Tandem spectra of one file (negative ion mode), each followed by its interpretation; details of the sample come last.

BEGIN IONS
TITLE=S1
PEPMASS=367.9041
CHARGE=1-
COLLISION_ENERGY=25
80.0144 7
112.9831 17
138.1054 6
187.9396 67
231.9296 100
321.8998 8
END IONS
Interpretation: Reads as inorganic or metal-containing ion. Retention time: 18.3 min.

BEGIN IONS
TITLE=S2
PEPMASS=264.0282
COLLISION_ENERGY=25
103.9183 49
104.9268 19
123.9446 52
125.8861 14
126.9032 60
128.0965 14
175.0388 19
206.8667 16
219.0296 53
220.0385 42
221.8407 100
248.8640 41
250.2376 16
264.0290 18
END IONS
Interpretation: Reads as inorganic or metal-containing ion. Retention time: 18.3 min.

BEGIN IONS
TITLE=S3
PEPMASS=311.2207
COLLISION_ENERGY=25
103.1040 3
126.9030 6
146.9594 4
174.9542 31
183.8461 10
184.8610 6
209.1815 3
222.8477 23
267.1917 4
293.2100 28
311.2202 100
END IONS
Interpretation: Tentative composition C18H31O4-. Retention time: 18.3 min.

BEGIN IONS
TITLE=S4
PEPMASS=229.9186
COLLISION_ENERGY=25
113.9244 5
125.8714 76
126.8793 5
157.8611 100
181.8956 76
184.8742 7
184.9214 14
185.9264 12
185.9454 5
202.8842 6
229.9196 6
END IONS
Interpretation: Reads as inorganic or metal-containing ion. The spectrum may be mixed. Retention time: 18.3 min.

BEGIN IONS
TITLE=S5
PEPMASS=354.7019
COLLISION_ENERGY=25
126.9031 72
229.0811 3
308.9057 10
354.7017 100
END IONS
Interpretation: Reads as inorganic or metal-containing ion. Retention time: 18.4 min.

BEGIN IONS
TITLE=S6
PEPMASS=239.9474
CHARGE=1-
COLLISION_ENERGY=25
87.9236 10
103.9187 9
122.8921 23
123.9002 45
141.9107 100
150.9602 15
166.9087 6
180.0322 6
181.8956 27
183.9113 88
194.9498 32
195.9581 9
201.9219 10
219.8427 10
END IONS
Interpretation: Reads as inorganic or metal-containing ion. Retention time: 18.3 min.

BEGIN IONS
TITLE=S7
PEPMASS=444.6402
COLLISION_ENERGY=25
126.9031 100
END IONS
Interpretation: Reads as inorganic or metal-containing ion. Retention time: 18.3 min.

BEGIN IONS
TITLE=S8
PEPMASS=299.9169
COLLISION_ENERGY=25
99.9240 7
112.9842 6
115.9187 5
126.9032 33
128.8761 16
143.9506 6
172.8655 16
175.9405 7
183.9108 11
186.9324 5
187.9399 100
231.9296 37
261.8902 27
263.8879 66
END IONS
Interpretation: Reads as inorganic or metal-containing ion. Retention time: 18.4 min.

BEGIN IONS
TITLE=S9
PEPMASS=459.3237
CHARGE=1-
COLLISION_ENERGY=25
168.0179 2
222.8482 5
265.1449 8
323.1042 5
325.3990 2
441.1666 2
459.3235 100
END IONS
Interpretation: Tentative composition C32H43O2-. This ion alone may not settle the call. Retention time: 18.3 min.

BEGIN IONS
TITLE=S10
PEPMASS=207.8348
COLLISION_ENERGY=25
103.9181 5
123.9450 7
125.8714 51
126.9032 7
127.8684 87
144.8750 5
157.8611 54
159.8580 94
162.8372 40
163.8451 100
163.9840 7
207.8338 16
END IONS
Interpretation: Reads as inorganic or metal-containing ion. Retention time: 18.3 min.

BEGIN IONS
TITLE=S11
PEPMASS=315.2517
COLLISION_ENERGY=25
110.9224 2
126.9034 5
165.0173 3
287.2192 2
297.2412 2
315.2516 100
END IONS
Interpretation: The ion is C18H35O4-. A better scan would help confirm this. Retention time: 18.4 min.

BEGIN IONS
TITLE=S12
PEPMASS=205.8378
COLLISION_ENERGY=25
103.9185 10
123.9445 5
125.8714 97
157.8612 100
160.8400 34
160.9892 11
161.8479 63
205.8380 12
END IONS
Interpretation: Reads as inorganic or metal-containing ion. Retention time: 18.3 min.

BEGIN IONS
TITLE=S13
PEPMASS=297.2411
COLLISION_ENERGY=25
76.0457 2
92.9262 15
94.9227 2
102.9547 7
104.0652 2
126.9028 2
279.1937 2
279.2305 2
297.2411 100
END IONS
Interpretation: Reads as inorganic or metal-containing ion. Retention time: 18.3 min.

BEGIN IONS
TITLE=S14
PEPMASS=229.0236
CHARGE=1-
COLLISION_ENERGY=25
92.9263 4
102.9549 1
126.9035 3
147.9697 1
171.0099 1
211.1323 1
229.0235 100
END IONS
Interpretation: Reads as inorganic or metal-containing ion. Retention time: 18.3 min.

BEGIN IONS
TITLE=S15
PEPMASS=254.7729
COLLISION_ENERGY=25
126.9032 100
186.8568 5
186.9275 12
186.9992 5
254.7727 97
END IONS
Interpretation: Reads as inorganic or metal-containing ion. The spectrum may be mixed. Retention time: 18.3 min.

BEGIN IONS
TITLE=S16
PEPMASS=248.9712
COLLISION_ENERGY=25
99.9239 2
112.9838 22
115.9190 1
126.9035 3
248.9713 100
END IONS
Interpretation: Reads as inorganic or metal-containing ion. Retention time: 18.4 min.

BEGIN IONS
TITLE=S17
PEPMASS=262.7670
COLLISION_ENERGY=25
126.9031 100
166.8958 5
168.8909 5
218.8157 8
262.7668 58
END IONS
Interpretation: Reads as inorganic or metal-containing ion. Retention time: 18.4 min.

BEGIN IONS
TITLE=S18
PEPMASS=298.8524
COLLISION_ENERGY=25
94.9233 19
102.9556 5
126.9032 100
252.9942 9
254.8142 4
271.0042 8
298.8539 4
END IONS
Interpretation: Reads as inorganic or metal-containing ion. The spectrum may be mixed. Retention time: 18.3 min.

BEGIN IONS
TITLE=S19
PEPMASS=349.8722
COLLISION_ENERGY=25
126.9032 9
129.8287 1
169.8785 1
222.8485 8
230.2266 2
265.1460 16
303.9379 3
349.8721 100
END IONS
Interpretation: Reads as inorganic or metal-containing ion. Retention time: 18.3 min.

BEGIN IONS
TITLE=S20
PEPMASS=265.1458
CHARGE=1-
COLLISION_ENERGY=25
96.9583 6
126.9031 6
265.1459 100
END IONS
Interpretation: Reads as inorganic or metal-containing ion. Retention time: 18.4 min.

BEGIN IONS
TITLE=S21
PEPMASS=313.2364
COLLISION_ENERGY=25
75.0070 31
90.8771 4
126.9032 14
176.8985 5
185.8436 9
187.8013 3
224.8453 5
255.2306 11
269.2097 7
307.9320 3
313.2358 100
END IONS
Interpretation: Tentative composition C18H33O4-. A better scan would help confirm this. Retention time: 18.4 min.

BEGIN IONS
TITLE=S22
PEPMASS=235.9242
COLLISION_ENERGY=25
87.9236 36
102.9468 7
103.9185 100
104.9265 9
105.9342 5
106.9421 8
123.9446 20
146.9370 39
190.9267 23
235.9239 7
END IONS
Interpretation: Reads as inorganic or metal-containing ion. Retention time: 18.4 min.

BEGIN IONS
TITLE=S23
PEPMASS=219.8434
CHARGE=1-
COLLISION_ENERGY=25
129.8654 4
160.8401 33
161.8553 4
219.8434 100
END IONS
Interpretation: Reads as inorganic or metal-containing ion. A better scan would help confirm this. Retention time: 18.3 min.

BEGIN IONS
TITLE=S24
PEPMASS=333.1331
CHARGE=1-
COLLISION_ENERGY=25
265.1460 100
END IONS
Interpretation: [M-H+HCOONa]- of C12H26O4S; a weak lead is Dodecyl sulfate, CCCCCCCCCCCCOS(=O)(=O)O or something close to it. This ion alone may not settle the call. Retention time: 18.4 min.
Assigned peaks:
  265.1460 C12H25O4S- loss of CHNaO2

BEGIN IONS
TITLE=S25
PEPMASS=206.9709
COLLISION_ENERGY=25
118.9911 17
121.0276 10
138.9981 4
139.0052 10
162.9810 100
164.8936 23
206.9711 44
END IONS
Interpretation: Reads as inorganic or metal-containing ion. Retention time: 18.4 min.

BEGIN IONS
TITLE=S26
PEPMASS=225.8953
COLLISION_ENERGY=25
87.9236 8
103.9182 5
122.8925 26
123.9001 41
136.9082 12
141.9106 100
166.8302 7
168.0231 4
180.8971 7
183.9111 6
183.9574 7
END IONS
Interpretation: Reads as inorganic or metal-containing ion. Retention time: 18.3 min.

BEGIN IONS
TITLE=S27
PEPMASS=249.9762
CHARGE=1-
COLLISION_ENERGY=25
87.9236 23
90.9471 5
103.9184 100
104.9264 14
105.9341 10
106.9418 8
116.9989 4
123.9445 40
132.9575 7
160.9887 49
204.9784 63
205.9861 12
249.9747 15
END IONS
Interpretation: Reads as inorganic or metal-containing ion. Retention time: 18.3 min.

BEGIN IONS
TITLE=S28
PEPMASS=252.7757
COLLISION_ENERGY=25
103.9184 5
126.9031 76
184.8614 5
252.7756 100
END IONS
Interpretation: Reads as inorganic or metal-containing ion. Retention time: 18.3 min.

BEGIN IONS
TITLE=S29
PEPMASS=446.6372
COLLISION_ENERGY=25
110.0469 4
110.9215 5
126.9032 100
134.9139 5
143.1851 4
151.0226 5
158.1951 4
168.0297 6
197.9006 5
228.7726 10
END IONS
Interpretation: Reads as inorganic or metal-containing ion. A better scan would help confirm this. Retention time: 18.4 min.

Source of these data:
Species: Mus musculus
Instrument: Thermo Q Exactive Plus Orbitrap
Material: liver
Genotype: wild type
Time: 16 weeks
Method: negative mode, reversed phase C18
Treatment: high-fat diet
Run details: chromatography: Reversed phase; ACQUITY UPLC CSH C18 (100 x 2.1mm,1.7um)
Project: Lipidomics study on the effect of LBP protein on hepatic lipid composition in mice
